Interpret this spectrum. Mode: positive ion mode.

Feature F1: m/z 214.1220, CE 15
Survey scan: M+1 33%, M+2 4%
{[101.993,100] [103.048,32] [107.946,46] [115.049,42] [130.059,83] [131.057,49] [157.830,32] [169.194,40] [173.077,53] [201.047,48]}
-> Formula: undetermined. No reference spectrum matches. Elutes at 10.6 min.

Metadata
Instrument: Waters SYNAPT G2-S
